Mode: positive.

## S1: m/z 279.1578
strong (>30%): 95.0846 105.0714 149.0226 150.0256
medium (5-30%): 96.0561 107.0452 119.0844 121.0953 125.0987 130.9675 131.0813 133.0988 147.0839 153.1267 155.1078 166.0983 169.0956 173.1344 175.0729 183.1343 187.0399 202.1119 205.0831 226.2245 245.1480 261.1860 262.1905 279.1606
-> Ion formula probably C16H23O4+. This scan alone may not settle the call. Much of the strong signal is not assigned to this ion. Retention time: 4.0 min.

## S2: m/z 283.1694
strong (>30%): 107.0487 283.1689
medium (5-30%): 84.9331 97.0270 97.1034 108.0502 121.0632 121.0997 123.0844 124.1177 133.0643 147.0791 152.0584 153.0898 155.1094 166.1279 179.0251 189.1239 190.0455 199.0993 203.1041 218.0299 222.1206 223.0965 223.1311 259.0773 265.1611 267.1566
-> C19H23O2+; most likely C19H22O2 as [M+H]+. No structure assigned. Retention time: 4.0 min.
Peak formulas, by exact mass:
283.1689: C19H23O2+ precursor
133.0643: C9H9O+
107.0487: C7H7O+

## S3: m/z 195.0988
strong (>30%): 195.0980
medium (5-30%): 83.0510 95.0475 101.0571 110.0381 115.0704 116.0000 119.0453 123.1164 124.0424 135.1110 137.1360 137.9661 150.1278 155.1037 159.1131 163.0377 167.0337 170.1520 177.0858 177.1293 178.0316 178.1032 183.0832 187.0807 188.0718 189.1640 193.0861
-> Ion formula probably C9H16NaO3+. This scan alone may not settle the call. Retention time: 4.0 min.

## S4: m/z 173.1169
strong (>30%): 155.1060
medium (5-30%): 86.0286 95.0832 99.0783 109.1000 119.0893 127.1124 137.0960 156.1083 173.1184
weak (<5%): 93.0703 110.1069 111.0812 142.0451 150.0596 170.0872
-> C9H17O3+; most likely C9H16O3 as [M+H]+. No structure assigned. This scan alone may not settle the call. Retention time: 4.0 min.
Peak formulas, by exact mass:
173.1184: C9H17O3+ precursor
155.1060: C9H15O2+ (loss of H2O)
137.0960: C9H13O+ (loss of 2 H2O)
127.1124: C8H15O+ (loss of CH2O2)
111.0812: C7H11O+ (loss of C2H6O2)
93.0703: C7H9+ (loss of C2H8O3)

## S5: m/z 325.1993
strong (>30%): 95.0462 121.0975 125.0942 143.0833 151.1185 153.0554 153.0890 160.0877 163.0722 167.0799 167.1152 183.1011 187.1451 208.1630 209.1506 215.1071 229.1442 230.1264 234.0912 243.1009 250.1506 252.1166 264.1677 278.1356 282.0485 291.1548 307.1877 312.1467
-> Ion formula probably C18H29O5+. This scan alone may not settle the call. Much of the strong signal is not assigned to this ion. Retention time: 4.0 min.

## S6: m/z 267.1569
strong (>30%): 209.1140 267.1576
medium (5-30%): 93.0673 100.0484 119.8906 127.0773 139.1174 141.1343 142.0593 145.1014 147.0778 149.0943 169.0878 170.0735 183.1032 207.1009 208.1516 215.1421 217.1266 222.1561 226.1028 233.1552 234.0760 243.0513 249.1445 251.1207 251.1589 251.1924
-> Ion formula probably C13H24NaO4+. This scan alone may not settle the call. Retention time: 4.0 min.

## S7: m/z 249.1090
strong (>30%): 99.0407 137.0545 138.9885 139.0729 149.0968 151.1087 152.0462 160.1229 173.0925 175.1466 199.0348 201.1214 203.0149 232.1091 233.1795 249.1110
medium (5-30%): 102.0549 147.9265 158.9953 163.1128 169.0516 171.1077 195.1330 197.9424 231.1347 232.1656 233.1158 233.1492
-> The ion is C12H18NaO4+. This ion alone may not settle the call. Retention time: 4.0 min.

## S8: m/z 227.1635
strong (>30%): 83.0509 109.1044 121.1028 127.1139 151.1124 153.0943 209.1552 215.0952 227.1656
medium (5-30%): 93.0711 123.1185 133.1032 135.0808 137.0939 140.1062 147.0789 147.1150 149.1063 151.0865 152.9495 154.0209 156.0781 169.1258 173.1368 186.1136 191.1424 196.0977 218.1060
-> The ion is C13H23O3+. This scan alone may not settle the call. Much of the strong signal is not assigned to this ion. Retention time: 4.0 min.

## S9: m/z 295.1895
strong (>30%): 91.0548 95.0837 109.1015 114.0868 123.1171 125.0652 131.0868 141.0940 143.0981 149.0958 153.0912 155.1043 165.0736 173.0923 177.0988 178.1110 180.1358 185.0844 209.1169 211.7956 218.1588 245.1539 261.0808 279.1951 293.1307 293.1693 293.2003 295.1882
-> The ion is C17H27O4+. This scan alone may not settle the call. Much of the strong signal is not assigned to this ion. Retention time: 4.0 min.

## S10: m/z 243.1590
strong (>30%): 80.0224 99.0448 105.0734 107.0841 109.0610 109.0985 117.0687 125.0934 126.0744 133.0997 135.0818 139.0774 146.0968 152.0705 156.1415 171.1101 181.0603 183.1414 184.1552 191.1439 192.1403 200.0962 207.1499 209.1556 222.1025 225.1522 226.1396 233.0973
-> Ion formula probably C13H23O4+. Much of the strong signal is not assigned to this ion. Retention time: 4.0 min.

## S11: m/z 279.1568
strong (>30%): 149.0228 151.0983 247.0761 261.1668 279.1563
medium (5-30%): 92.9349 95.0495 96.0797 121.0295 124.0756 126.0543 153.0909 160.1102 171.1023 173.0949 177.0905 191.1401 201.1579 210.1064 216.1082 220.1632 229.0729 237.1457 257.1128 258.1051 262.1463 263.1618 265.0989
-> Ion formula probably C14H24NaO4+. This scan alone may not settle the call. Much of the strong signal is not assigned to this ion. Retention time: 4.1 min.

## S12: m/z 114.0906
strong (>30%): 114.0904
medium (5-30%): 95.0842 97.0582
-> The ion is C6H12NO+. Retention time: 4.1 min.

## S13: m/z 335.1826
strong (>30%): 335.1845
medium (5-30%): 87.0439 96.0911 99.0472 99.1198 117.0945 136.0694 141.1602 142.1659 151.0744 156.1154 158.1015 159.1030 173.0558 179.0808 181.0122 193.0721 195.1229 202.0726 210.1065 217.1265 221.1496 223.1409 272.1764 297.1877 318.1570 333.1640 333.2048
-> Ion formula probably C17H28NaO5+. This scan alone may not settle the call. Retention time: 4.1 min.

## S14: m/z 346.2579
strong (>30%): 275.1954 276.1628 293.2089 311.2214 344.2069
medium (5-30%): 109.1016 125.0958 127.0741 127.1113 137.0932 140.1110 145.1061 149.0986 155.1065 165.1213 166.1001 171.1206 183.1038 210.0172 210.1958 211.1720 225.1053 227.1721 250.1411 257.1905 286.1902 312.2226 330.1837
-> Ion formula probably C18H36NO5+. This scan alone may not settle the call. Retention time: 4.1 min.

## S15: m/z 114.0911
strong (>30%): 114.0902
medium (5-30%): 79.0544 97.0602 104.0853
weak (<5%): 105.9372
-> The ion is C6H12NO+. Retention time: 4.1 min.

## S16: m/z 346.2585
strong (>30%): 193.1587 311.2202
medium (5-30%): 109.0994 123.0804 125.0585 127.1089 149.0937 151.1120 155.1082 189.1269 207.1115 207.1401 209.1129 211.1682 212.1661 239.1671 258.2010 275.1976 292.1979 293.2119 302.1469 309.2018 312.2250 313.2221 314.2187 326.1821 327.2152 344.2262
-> Ion formula probably C18H36NO5+. This scan alone may not settle the call. Retention time: 4.1 min.

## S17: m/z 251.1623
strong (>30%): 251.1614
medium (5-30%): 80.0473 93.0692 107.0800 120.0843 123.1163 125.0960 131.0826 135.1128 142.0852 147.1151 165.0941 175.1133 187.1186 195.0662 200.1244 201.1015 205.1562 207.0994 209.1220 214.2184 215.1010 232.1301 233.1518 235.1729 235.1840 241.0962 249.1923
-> Ion formula probably C13H24NaO3+. Retention time: 4.1 min.

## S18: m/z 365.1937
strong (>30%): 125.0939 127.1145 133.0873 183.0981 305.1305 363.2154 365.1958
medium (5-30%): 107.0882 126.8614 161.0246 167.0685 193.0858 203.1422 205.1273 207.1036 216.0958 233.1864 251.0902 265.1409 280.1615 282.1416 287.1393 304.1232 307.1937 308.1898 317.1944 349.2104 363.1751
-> Ion formula probably C18H30NaO6+. This ion alone may not settle the call. Retention time: 4.1 min.

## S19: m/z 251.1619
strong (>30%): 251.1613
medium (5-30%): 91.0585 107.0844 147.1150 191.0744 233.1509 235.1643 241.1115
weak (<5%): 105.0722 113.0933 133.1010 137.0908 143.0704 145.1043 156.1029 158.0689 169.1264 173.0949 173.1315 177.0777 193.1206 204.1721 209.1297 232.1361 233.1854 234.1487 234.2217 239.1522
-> Ion formula probably C13H24NaO3+. Retention time: 4.2 min.

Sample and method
Listed for the study as a whole: Homo sapiens, environmental samples
Instrument: maXis
Preparation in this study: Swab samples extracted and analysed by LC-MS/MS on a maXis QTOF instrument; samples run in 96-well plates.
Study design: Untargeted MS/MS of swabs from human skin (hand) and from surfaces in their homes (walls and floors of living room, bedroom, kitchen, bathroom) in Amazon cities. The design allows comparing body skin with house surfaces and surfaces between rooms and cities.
Material: house wall surface
Data set: Amazon skin and environmental samples
Keywords: Amazon, skin, environment
